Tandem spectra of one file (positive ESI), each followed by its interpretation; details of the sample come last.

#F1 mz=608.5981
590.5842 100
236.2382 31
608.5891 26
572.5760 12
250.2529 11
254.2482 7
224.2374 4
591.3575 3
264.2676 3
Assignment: A weak lead: Cer 39:1;O2, C39H77NO3, [M+H]+. (p = 0.62). Observed at 502 s.
Fragment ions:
  m/z 236.2382 C16H30N+
  m/z 250.2529 C17H32N+
  m/z 254.2482 C16H32NO+
  m/z 572.5760 C39H74NO+ loss of 2 H2O
  m/z 590.5842 C39H76NO2+ loss of H2O

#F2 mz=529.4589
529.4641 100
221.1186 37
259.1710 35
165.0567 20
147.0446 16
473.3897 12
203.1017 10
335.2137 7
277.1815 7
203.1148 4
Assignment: [M+H]+ of C35H60O3; a weak lead is CCCCCCCCCCCCCCCCCCOC(=O)C=Cc1cc(C(C)(C)C)c(O)c(C(C)(C)C)c1 or something close to it. A better scan would help confirm this. (p = 0.64). Observed at 507 s.
Chance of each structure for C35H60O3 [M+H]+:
  CCCCCCCCCCCCCCCCCCOC(=O)C=Cc1cc(C(C)(C)C)c(O)c(C(C)(C)C)c1: 64%
  not listed: 36%
Fragment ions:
  m/z 147.0446 C9H7O2+
  m/z 221.1186 C13H17O3+
  m/z 259.1710 C17H23O2+
  m/z 277.1815 C17H25O3+
  m/z 529.4641 C35H61O3+ precursor

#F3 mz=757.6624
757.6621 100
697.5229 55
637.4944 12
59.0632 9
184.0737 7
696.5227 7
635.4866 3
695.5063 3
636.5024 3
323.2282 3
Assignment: Best ion formula, uncertain: C44H89N2O7+. Another ion of the same compound would help confirm this. Observed at 508 s.

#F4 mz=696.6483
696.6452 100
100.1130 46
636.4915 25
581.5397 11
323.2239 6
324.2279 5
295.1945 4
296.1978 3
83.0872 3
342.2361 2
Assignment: Best ion formula, uncertain: C43H86NO5+. (p = 0.64). Observed at 510 s.
Chance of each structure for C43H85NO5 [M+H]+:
  CC(C)CCC(COC(=O)CCCCCCCC(CCCCCCCC(=O)OCC(CCC(C)C)C(C)C)OCCCCN(C)C)C(C)C: 12%
  CCCCCCCCCCCCCCCCCC(=O)OCC(COCCN(CC)CC)OC(=O)CCCCCCCCCCCCCCC (in silico): 4%
  not listed: 84%
Fragment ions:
  m/z 100.1130 C6H14N+
  m/z 324.2279 C19H32O4+•
  m/z 696.6452 C43H86NO5+ precursor

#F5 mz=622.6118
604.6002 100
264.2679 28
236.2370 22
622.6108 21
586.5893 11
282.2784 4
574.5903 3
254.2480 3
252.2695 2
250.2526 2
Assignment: A weak lead: Cer 40:1;O2, C40H79NO3, [M+H]+. (p = 0.52). Observed at 514 s.
Fragment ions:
  m/z 236.2370 C16H30N+
  m/z 264.2679 C18H34N+
  m/z 282.2784 C18H36NO+
  m/z 586.5893 C40H76NO+ loss of 2 H2O
  m/z 604.6002 C40H78NO2+ loss of H2O
  m/z 622.6108 C40H80NO3+ precursor

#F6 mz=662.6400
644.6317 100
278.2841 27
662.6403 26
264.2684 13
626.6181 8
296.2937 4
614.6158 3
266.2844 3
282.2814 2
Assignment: A weak lead: Cer 43:2;O2, C43H83NO3, [M+H]+. (p = 0.59). Observed at 523 s.
Fragment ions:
  m/z 264.2684 C18H34N+
  m/z 278.2841 C19H36N+
  m/z 296.2937 C19H38NO+
  m/z 644.6317 C43H82NO2+ loss of H2O
  m/z 662.6403 C43H84NO3+ precursor

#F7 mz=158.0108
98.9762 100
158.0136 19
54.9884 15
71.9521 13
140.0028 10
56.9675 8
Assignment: Reads as inorganic or metal-containing ion. (p = 0.80). Observed at 524 s.

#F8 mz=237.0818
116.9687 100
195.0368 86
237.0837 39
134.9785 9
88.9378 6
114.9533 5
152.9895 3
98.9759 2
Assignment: Probably not a sample metabolite as such: calcium adduct ion, CaC8H21O3S+. (p = 0.93). Observed at 524 s.

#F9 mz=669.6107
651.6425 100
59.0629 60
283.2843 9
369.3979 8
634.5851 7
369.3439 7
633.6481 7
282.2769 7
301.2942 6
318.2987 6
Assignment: Best ion formula, uncertain: C40H81N2O5+. Another ion of the same compound would help confirm this. Observed at 525 s.

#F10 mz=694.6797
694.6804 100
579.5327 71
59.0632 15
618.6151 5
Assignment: Reads as inorganic or metal-containing ion. (p = 0.80). Observed at 525 s.

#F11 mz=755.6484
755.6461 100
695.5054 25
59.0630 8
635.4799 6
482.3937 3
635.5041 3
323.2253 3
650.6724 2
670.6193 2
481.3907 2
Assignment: Best ion formula, uncertain: C44H87N2O7+. Another ion of the same compound would help confirm this. Observed at 526 s.

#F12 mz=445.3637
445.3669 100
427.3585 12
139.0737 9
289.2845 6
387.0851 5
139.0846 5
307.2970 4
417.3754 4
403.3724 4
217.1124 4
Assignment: Best ion formula, uncertain: C29H49O3+. This spectrum alone may not be enough to confirm it. Observed at 527 s.

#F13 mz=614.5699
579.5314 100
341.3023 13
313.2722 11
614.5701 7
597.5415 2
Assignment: Likely formula C37H72O5 ([M+NH4]+, ion C37H76NO5+). (p = 0.90). Observed at 530 s.
Fragment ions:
  m/z 313.2722 C19H37O3+
  m/z 579.5314 C37H71O4+ loss of H2O + NH3
  m/z 614.5701 C37H76NO5+ precursor

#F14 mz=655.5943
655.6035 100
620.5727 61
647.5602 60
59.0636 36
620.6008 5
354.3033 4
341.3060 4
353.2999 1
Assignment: Ion formula C39H79N2O5+; adduct and structure open. Another ion of the same compound would help confirm this. Much of the strong signal is not assigned to this ion. Observed at 530 s.

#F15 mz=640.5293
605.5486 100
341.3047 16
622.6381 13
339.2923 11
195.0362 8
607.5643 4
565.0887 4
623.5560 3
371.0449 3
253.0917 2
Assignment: Reads as inorganic or metal-containing ion. (p = 0.80). Observed at 538 s.

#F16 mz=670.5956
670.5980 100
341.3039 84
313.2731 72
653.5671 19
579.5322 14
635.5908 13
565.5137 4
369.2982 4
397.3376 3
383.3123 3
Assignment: Best ion formula, uncertain: C40H80NO6+. Observed at 545 s.
Fragment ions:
  m/z 313.2731 C19H37O3+
  m/z 341.3039 C21H41O3+
  m/z 369.2982 C22H41O4+
  m/z 579.5322 C37H71O4+ loss of C3H9NO2
  m/z 653.5671 C40H77O6+ loss of NH3
  m/z 670.5980 C40H80NO6+ precursor

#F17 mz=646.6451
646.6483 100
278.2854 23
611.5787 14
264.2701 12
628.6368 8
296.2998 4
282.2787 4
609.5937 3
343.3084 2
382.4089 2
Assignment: Ion formula C43H84NO2+; adduct and structure open. Likely class: Sphingolipids. A better scan would help confirm this. (p = 0.97). Observed at 547 s.
Fragment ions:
  m/z 264.2701 C18H34N+
  m/z 278.2854 C19H36N+
  m/z 282.2787 C18H36NO+
  m/z 628.6368 C43H82NO+ loss of H2O
  m/z 646.6483 C43H84NO2+ precursor

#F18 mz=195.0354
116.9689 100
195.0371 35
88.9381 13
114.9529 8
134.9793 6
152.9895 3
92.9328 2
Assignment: Reads as inorganic or metal-containing ion. (p = 0.80). Observed at 552 s.

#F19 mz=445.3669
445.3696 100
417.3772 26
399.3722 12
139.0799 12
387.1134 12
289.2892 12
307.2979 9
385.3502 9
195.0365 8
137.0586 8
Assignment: Best ion formula, uncertain: C29H49O3+. Observed at 555 s.

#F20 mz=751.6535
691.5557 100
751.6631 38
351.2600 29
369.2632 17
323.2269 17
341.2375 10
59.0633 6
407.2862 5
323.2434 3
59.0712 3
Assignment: Best ion formula, uncertain: C45H87N2O6+. Another ion of the same compound would help confirm this. Observed at 556 s.

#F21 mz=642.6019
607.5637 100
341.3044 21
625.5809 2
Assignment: Best ion formula, uncertain: C39H80NO5+. Observed at 558 s.
Fragment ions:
  m/z 341.3044 C21H41O3+
  m/z 607.5637 C39H75O4+ loss of H2O + NH3

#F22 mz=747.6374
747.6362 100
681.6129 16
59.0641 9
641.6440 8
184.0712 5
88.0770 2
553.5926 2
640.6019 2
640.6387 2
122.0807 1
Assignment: Best ion formula, uncertain: C42H88N2O6P+. Observed at 559 s.

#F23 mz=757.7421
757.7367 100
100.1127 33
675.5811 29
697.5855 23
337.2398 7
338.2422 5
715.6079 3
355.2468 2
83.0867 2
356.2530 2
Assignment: Fragments with one fitting formula: 100.1127 C6H14N+, 83.0867 C6H11+. Observed at 559 s.

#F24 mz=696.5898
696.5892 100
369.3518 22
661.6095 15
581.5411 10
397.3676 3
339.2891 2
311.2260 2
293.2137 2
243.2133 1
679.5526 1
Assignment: Best ion formula, uncertain: C45H78NO4+. (p = 0.83). Observed at 560 s.
Fragment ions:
  m/z 339.2891 C21H39O3+
  m/z 369.3518 C27H45+
  m/z 397.3676 C25H49O3+
  m/z 696.5892 C45H78NO4+ precursor

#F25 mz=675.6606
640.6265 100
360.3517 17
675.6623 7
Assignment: Best ion formula, uncertain: C45H87O3+. Another ion of the same compound would help confirm this. Observed at 565 s.

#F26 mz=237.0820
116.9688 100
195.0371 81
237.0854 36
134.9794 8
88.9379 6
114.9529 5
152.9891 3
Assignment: Probably not a sample metabolite as such: calcium adduct ion, CaC8H21O3S+. (p = 0.93). Observed at 570 s.

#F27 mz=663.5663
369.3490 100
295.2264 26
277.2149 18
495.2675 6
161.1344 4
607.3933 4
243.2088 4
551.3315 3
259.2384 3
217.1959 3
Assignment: Ion formula C45H75O3+; adduct and structure open. Another ion of the same compound would help confirm this. Observed at 571 s.

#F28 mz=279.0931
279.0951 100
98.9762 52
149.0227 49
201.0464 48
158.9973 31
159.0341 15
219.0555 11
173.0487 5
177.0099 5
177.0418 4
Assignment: Ion formula C18H16OP+; adduct and structure open. Much of the strong signal is not assigned to this ion. Observed at 573 s.

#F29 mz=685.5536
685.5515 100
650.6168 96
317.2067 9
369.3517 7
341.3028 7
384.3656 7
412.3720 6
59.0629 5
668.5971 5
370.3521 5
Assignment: Best ion formula, uncertain: C45H74NaO3+. Another ion of the same compound would help confirm this. Observed at 573 s.

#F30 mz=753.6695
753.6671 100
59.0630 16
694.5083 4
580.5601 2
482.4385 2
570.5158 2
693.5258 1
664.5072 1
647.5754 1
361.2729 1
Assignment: Ion formula C45H89N2O6+; adduct and structure open. Another ion of the same compound would help confirm this. Observed at 574 s.

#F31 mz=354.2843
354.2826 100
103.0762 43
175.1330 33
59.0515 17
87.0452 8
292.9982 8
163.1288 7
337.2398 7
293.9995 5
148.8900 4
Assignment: Likely formula C17H36O6 ([M+NH4]+, ion C17H40NO6+). (p = 0.82). Observed at 575 s.
Chance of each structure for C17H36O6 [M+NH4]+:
  CCCCOCCOCCOCOCCOCCOCCCC: 36%
  not listed: 64%
Fragment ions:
  m/z 87.0452 C4H7O2+
  m/z 103.0762 C5H11O2+
  m/z 175.1330 C9H19O3+ loss of C8H21NO3
  m/z 354.2826 C17H40NO6+ precursor

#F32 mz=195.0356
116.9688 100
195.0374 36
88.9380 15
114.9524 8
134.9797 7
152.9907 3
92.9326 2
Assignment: Reads as inorganic or metal-containing ion. (p = 0.80). Observed at 578 s.

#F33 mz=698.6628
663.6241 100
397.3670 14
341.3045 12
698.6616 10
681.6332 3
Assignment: Best ion formula, uncertain: C43H88NO5+. Observed at 578 s.
Fragment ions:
  m/z 341.3045 C21H41O3+
  m/z 397.3670 C25H49O3+
  m/z 663.6241 C43H83O4+ loss of H2O + NH3
  m/z 698.6616 C43H88NO5+ precursor

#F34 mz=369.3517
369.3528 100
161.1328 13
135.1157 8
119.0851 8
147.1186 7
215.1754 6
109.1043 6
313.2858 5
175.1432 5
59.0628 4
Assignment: Ion formula C27H45+; adduct and structure open. A better scan would help confirm this. Observed at 583 s.

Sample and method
Source: Homo sapiens
Material: fasted plasma
Clinical group: healthy control
Method: positive mode QTOF
Study: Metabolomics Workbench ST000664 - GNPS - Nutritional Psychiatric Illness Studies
Tags: Metabolomics Workbench, ST000664, MS analysis
